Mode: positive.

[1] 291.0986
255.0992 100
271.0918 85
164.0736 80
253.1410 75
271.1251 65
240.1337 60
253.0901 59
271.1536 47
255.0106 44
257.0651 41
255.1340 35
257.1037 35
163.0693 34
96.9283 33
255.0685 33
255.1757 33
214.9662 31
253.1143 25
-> Losses from the precursor: HF to 271.0918. It comes off at 0.5 min.

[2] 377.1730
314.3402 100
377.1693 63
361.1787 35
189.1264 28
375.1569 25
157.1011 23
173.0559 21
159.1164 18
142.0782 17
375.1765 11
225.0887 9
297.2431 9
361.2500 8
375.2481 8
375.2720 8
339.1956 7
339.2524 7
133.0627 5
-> By mass alone: 159.1164 C12H15+, 157.1011 C12H13+. It comes off at 1.5 min.

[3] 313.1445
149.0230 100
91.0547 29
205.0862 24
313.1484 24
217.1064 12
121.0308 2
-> Likely Benzyl butyl phthalate, CCCCOC(=O)c1ccccc1C(=O)OCc1ccccc1 or a close isomer (C19H20O4, [M+H]+). Likely class: Benzene and substituted derivatives. It comes off at 0.1 min.
Chance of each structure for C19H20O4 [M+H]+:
- Benzyl butyl phthalate, CCCCOC(=O)c1ccccc1C(=O)OCc1ccccc1 (0.44)
- not listed (0.56)

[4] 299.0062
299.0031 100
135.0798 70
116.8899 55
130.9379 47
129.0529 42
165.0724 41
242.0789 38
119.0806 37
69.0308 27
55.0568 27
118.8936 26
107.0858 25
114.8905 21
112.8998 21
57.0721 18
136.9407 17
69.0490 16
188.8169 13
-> Not annotated. It comes off at 0.4 min.

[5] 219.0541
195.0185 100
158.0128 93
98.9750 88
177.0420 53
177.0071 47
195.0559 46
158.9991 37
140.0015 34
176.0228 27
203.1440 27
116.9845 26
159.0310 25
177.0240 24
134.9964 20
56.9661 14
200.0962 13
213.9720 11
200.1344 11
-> Losses from the precursor: C2H2O to 177.0420, C3H6 to 177.0071. It comes off at 0.1 min.

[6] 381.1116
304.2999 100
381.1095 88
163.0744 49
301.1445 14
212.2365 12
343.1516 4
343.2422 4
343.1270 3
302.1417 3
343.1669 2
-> Best ion formula, uncertain: C20H22KO5+. This ion alone may not settle the call. It comes off at 0.9 min.

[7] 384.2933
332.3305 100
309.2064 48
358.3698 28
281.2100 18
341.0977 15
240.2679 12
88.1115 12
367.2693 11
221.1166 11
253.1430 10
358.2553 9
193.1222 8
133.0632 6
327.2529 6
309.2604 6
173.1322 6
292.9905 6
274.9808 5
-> By mass alone: 173.1322 C13H17+, 88.1115 C5H14N+. It comes off at 1.3 min.

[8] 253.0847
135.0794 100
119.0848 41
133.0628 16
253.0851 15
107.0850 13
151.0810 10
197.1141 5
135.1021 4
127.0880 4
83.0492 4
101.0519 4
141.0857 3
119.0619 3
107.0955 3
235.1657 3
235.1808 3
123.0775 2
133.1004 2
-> By mass alone: 119.0848 C9H11+, 107.0850 C8H11+. Ranked ion formulas (unconfirmed): C9H18O6P+ 0.31. It comes off at 0.5 min.

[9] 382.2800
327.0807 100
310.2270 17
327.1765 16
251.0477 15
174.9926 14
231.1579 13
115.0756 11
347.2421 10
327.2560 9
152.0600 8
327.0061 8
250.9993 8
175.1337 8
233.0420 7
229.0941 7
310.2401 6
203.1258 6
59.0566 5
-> Losses from the precursor: H2O + NH3 to 347.2421. By mass alone: 115.0756 C6H11O2+. It comes off at 0.2 min.

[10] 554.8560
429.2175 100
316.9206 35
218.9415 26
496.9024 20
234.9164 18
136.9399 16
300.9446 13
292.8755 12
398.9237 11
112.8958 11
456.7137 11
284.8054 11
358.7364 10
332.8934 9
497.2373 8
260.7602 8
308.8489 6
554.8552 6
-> Likely inorganic or metal-containing ion. It comes off at 0.4 min.

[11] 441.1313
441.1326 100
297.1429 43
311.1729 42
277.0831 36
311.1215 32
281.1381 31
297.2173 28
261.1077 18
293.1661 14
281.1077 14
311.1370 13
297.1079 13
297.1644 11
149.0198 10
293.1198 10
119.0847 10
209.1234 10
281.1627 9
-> The ion is C22H26KO7+. This ion alone may not settle the call. It comes off at 0.5 min.

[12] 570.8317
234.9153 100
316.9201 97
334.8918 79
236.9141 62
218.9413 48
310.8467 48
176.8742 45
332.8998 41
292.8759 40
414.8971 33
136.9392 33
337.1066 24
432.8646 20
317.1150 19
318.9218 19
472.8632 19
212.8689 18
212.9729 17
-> Likely inorganic or metal-containing ion. It comes off at 0.5 min.

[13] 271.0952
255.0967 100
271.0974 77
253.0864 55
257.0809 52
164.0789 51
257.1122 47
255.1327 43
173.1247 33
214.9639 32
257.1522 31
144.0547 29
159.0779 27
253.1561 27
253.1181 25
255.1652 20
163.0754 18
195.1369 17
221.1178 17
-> No confident match or formula. It comes off at 0.5 min.

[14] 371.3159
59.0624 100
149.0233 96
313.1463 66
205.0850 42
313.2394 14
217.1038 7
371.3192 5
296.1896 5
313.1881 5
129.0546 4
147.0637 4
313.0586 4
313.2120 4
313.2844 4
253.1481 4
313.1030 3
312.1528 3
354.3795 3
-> Best ion formula, uncertain: C22H43O4+. The call may need more than this one scan. Much of the strong signal is not assigned to this ion. It comes off at 0.1 min.

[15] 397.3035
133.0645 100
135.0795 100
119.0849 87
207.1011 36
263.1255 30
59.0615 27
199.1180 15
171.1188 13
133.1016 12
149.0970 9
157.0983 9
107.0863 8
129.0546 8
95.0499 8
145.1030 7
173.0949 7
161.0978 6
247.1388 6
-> By mass alone: 149.0970 C10H13O+, 133.1016 C10H13+, 119.0849 C9H11+, 107.0863 C8H11+, 95.0499 C6H7O+. It comes off at 1.4 min.

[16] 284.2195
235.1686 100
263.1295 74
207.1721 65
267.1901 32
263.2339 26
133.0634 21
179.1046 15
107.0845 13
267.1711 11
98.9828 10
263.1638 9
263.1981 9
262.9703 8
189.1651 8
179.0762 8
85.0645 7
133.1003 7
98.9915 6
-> No annotation. It comes off at 1.1 min.

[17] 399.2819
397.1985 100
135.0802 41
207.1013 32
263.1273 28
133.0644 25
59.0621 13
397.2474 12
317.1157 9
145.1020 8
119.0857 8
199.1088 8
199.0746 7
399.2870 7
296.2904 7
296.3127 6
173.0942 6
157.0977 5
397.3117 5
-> By mass alone: 145.1020 C11H13+, 119.0857 C9H11+. It comes off at 1.4 min.

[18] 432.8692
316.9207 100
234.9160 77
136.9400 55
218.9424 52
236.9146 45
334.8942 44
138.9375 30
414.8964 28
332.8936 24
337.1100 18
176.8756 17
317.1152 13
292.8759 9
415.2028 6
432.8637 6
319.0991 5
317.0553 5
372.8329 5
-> Likely inorganic or metal-containing ion. It comes off at 0.4 min.

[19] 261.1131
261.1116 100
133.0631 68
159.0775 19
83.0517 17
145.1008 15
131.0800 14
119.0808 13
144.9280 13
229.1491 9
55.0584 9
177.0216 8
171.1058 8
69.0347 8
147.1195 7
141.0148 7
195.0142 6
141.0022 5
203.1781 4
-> By mass alone: 145.1008 C11H13+. It comes off at 1.0 min.

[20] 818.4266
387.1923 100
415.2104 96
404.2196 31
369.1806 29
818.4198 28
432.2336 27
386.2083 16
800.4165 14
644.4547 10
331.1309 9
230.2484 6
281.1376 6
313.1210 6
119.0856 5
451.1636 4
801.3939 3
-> Losses from the precursor: H2O to 800.4165. By mass alone: 119.0856 C9H11+. It comes off at 0.8 min.

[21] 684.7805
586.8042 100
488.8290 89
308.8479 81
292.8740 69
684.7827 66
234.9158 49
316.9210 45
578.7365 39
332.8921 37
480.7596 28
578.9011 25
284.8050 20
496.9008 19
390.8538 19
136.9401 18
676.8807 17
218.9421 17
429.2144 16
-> Likely inorganic or metal-containing ion. It comes off at 0.4 min.

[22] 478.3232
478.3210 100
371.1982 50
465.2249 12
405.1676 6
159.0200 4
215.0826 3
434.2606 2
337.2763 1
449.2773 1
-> Best ion formula, uncertain: C33H40N3+. It comes off at 1.3 min.

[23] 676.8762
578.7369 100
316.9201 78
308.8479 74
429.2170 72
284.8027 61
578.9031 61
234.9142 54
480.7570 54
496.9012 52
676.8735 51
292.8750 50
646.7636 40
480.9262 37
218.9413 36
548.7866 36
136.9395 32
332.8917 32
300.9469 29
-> Likely inorganic or metal-containing ion. It comes off at 0.4 min.

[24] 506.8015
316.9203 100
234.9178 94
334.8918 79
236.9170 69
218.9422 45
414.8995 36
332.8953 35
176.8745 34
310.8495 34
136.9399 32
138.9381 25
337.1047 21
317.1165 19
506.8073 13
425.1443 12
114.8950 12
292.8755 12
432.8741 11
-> Likely inorganic or metal-containing ion. It comes off at 0.5 min.

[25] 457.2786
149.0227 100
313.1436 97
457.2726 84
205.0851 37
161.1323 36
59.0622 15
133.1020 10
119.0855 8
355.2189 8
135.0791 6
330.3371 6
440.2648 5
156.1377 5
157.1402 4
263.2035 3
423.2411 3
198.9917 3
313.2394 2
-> By mass alone: 161.1323 C12H17+, 133.1020 C10H13+, 119.0855 C9H11+. It comes off at 1.1 min.

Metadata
Species: Mus musculus
Time: 1 year old
Material: retinal tissue
Genotype: Abca1/Abcg1 double knockout, cone specific
Title: Metabolomics Workbench ST000682 - GNPS - Retinal tissue knockout to study efflux of cholesterol (AGCA1/G1 double KO - TY and LysM cre) - part II
